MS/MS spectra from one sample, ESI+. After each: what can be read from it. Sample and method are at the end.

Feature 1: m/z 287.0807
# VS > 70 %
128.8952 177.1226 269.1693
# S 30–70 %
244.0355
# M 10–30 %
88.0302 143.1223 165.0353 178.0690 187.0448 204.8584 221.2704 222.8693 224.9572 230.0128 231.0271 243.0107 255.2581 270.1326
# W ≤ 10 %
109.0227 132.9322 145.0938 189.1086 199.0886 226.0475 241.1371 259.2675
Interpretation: Tentative composition C9H21O6P2+. A better scan would help confirm this. Elutes at 0.9 min.

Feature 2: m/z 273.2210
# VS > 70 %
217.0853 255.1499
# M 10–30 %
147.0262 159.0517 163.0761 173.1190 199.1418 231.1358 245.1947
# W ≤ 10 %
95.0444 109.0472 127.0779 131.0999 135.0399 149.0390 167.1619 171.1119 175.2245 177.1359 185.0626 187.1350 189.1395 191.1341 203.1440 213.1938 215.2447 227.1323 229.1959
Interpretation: The ion is C19H29O+. A better scan would help confirm this. Some main peaks are unassigned, so the spectrum may be mixed. Elutes at 16.9 min.

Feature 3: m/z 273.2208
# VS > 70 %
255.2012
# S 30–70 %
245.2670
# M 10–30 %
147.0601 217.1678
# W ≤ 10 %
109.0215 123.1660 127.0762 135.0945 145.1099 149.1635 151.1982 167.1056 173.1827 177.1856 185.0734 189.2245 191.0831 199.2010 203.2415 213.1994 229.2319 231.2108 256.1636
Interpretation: The ion is C19H29O+. A better scan would help confirm this. Some main peaks are unassigned, so the spectrum may be mixed. Elutes at 19.1 min.

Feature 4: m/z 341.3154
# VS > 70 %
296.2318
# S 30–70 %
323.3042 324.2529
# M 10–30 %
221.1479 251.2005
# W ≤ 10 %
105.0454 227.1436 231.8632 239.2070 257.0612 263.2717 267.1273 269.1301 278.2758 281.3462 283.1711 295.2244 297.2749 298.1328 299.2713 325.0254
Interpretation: Tentative composition C20H41N2O2+. Elutes at 13.8 min.

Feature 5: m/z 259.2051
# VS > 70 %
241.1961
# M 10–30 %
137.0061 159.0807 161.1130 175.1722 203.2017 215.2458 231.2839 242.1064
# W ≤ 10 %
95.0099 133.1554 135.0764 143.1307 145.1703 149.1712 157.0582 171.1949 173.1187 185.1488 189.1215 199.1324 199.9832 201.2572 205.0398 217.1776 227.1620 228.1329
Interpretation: Tentative composition C18H27O+. A better scan would help confirm this. Elutes at 9.9 min.

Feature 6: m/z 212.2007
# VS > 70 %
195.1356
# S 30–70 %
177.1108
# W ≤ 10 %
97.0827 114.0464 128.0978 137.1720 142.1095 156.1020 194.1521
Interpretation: The ion is C13H26NO+. A better scan would help confirm this. Some main peaks are unassigned, so the spectrum may be mixed. Elutes at 12.6 min.

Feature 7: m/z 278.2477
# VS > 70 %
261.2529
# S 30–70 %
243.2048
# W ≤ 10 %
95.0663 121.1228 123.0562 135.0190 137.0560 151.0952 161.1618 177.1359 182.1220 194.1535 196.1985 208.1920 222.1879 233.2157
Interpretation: The ion is C18H32NO+. A better scan would help confirm this. Some main peaks are unassigned, so the spectrum may be mixed. Elutes at 13.4 min.

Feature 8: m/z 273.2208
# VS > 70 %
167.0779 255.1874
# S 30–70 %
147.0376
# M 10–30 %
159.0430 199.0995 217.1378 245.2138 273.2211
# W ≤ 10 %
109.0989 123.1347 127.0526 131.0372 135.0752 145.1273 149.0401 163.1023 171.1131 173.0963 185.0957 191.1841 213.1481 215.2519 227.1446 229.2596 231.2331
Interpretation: The ion is C19H29O+. A better scan would help confirm this. Some main peaks are unassigned, so the spectrum may be mixed. Elutes at 17.9 min.

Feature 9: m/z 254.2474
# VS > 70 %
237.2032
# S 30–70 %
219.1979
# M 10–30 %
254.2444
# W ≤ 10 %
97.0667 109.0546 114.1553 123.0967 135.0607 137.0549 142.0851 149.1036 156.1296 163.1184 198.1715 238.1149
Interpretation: The ion is C16H32NO+. A better scan would help confirm this. Some main peaks are unassigned, so the spectrum may be mixed. Elutes at 12.5 min.

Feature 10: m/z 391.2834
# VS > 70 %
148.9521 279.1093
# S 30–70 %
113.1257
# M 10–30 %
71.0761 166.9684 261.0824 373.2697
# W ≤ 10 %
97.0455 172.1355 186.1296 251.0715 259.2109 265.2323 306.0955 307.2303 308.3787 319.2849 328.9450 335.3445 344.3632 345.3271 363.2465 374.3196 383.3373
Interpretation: Tentative composition C24H39O4+. Some main peaks are unassigned, so the spectrum may be mixed. Elutes at 7.8 min.

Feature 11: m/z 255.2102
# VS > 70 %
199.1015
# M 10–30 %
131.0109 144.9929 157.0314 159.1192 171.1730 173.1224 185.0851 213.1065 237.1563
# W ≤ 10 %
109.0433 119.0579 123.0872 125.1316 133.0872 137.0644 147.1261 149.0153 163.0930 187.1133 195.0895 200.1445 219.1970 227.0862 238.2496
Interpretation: Tentative composition C19H27+. This ion alone may not settle the call. Some main peaks are unassigned, so the spectrum may be mixed. Elutes at 18.0 min.

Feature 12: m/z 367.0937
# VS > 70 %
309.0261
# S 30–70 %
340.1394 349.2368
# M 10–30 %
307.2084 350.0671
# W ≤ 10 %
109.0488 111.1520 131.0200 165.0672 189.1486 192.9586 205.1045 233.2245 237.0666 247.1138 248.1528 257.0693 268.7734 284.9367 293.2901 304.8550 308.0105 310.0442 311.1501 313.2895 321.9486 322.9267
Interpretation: Neutral losses: NH3 to 350.0671. By mass alone: 109.0488 C3H9O4+. No formula scored well. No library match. Elutes at 1.7 min.

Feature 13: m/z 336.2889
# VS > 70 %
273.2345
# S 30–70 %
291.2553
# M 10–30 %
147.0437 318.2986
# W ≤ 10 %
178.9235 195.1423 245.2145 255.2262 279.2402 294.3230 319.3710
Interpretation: The ion is C21H38NO2+. Elutes at 18.0 min.

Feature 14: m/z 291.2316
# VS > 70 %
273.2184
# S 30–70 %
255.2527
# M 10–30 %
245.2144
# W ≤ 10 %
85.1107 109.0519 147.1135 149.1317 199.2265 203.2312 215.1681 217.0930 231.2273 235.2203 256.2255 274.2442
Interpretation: Tentative composition C19H31O2+. This ion alone may not settle the call. Elutes at 17.6 min.

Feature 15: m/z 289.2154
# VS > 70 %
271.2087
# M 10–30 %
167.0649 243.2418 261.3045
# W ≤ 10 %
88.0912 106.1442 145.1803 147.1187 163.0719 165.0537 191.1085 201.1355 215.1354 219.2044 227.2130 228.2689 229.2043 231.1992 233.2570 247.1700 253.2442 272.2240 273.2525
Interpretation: Likely formula C19H28O2 ([M+H]+, ion C19H29O2+). Elutes at 11.2 min.

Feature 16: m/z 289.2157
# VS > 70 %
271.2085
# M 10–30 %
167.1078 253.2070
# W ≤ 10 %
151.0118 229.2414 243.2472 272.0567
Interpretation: The ion is C19H29O2+. A better scan would help confirm this. Elutes at 13.9 min.

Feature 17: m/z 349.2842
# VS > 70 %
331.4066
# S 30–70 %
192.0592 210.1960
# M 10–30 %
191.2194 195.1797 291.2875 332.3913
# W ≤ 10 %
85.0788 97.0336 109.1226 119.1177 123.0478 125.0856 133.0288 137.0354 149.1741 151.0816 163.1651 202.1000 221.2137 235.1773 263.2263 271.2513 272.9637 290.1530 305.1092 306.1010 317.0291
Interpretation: Tentative composition C21H37N2O2+. A better scan would help confirm this. Elutes at 18.0 min.

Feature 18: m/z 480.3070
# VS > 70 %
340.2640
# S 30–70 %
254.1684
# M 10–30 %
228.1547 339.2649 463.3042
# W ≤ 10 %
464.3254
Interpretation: Tentative composition C23H47NO7P+. A better scan would help confirm this. Elutes at 20.0 min.

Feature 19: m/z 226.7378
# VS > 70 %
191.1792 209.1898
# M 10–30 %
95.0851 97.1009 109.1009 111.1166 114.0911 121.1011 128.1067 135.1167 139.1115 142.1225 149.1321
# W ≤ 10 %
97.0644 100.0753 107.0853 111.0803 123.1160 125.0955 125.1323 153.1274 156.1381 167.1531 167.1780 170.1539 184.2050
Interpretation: No formula scored well. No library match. Elutes at 18.6 min.

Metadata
Sample origin: Homo sapiens
MS platform: LTQ Orbitrap Velos
Study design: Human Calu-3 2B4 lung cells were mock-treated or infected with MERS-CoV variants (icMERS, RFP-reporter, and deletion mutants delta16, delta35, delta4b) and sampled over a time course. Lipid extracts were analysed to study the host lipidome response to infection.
Sample metadata: treatment: MERS-CoV expressing RFP infection; time: 3 hours; material: Calu-3 2B4 cells; method: lipidomics, positive mode
Data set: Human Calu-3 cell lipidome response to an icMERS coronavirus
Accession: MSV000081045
